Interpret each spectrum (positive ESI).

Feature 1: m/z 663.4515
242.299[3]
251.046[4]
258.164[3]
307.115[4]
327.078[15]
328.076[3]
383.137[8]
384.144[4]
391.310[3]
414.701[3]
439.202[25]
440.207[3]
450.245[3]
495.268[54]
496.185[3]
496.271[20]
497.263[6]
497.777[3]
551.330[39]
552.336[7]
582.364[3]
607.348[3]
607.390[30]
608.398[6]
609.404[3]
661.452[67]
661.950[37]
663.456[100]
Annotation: Tentative composition C42H64O4P+. Class: Organic phosphoric acids and derivatives. RT 728 s.
Annotated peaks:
251.046 C12H12O4P+
327.078 C18H16O4P+
439.202 C26H32O4P+
495.268 C30H40O4P+
551.330 C34H48O4P+
607.390 C38H56O4P+ (C4H8 lost)
609.404 C38H58O4P+ (C4H6 lost)
663.456 C42H64O4P+ precursor

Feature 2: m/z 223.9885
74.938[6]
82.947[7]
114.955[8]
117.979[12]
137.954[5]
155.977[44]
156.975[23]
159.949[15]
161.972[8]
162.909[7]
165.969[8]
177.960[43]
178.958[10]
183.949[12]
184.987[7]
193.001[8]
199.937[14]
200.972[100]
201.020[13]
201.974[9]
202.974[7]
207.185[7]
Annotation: Reads as inorganic or metal-containing ion. This scan alone may not settle the call. RT 787 s.

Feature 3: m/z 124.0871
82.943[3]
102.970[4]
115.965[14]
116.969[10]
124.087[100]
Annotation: Tentative composition C6H10N3+. RT 790 s.

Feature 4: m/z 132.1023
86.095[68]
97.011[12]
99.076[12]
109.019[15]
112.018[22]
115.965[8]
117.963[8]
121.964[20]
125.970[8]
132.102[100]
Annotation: Composition C6H14NO2+; not identified further. RT 742 s.

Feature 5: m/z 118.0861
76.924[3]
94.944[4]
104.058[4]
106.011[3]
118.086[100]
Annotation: Tentative composition C5H12NO2+. RT 786 s.

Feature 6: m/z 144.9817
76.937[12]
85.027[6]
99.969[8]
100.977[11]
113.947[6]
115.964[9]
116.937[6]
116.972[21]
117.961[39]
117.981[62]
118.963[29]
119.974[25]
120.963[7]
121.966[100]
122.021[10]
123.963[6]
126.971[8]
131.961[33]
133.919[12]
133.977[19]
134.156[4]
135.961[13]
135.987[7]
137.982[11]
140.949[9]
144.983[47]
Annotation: Tentative composition C2H7ClO3P+. Some main peaks are unassigned, so the spectrum may be mixed. RT 797 s.

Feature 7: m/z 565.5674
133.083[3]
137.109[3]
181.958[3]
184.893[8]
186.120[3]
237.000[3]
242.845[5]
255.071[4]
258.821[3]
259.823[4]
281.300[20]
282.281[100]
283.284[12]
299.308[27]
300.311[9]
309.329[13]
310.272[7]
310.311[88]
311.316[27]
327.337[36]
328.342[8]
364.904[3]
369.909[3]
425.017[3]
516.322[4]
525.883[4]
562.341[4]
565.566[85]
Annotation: [M+H]+ of C36H72N2O2; probably N-[2-(hexadecanoylamino)ethyl]octadecanamide, CCCCCCCCCCCCCCCCCC(=O)NCCNC(=O)CCCCCCCCCCCCCCC or a near isomer. Class: Fatty Acyls. This scan alone may not settle the call. RT 778 s.
Structure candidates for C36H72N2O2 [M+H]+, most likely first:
N-[2-(hexadecanoylamino)ethyl]octadecanamide, CCCCCCCCCCCCCCCCCC(=O)NCCNC(=O)CCCCCCCCCCCCCCC, p=0.74
other, p=0.26
Annotated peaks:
282.281 C18H36NO+
309.329 C20H41N2+
310.311 C20H40NO+
327.337 C20H43N2O+
565.566 C36H73N2O2+ precursor

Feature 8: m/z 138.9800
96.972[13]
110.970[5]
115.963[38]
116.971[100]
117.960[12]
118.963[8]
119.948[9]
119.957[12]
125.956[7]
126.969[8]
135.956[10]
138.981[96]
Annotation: Reads as inorganic or metal-containing ion. RT 797 s.

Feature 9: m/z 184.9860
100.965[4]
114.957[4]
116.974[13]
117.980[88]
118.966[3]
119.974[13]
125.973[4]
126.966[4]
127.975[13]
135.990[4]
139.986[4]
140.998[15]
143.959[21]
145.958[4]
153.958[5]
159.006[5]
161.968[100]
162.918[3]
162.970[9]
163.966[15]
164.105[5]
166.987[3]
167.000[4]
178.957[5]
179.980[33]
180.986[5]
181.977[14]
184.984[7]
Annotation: Reads as inorganic or metal-containing ion. RT 798 s.

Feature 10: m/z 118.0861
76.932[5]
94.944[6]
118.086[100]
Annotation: Tentative composition C5H12NO2+. RT 751 s.

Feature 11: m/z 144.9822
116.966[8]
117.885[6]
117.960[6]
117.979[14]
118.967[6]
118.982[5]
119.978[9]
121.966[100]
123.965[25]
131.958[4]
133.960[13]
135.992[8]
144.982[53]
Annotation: Reads as inorganic or metal-containing ion. RT 774 s.

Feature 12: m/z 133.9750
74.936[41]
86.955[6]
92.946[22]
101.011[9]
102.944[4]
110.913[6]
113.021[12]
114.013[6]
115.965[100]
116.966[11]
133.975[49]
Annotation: Reads as inorganic or metal-containing ion. RT 797 s.

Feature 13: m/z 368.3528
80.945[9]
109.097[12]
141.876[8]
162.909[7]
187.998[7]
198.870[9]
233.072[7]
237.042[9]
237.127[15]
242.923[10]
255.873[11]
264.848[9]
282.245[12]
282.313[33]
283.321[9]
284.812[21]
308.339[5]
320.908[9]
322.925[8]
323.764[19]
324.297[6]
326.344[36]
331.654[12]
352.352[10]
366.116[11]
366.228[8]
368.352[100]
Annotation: Tentative composition C23H46NO2+. RT 761 s.

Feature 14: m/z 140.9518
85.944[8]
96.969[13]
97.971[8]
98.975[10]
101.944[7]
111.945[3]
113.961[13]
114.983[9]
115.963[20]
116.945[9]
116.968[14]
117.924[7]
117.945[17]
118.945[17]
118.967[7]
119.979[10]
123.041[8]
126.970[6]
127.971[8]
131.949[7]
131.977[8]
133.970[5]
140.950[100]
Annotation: Reads as inorganic or metal-containing ion. This scan alone may not settle the call. RT 801 s.

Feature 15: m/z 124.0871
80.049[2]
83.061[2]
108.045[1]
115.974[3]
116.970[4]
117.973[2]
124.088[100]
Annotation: Tentative composition C6H10N3+. RT 754 s.

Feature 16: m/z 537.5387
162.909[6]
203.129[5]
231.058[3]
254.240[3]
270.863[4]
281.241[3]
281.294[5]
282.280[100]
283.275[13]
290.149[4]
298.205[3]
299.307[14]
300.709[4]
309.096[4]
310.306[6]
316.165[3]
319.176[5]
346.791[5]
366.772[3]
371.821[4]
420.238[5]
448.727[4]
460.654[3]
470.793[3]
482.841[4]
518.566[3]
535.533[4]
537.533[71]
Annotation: Tentative composition C34H69N2O2+. This scan alone may not settle the call. RT 728 s.
Structure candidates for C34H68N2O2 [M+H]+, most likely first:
N-[2-(hexadecanoylamino)ethyl]hexadecanamide, CCCCCCCCCCCCCCCC(=O)NCCNC(=O)CCCCCCCCCCCCCCC, p=0.24
2-hexyl-N-[2-(2-hexyldecanoylamino)ethyl]decanamide, CCCCCCCCC(CCCCCC)C(=O)NCCNC(=O)C(CCCCCC)CCCCCCCC, p=0.04
other, p=0.72
Annotated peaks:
281.294 C18H37N2+
282.280 C18H36NO+
283.275 C17H35N2O+
299.307 C18H39N2O+
537.533 C34H69N2O2+ precursor

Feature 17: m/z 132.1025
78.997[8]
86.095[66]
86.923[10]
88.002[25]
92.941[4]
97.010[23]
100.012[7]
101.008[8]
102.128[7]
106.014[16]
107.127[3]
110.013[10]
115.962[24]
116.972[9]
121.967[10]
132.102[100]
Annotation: Composition C6H14NO2+; not identified further. RT 773 s.

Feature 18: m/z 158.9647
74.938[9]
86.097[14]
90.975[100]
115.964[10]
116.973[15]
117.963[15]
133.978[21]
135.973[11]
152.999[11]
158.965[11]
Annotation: Likely salt cluster ion: C2H2O4Na3+. This scan alone may not settle the call. RT 785 s.

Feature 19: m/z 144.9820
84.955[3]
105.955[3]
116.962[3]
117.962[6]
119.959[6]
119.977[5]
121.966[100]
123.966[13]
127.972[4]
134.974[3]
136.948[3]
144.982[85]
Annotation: Reads as inorganic or metal-containing ion. RT 741 s.

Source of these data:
Organism: Mus musculus
Mass spectrometer: maXis
Study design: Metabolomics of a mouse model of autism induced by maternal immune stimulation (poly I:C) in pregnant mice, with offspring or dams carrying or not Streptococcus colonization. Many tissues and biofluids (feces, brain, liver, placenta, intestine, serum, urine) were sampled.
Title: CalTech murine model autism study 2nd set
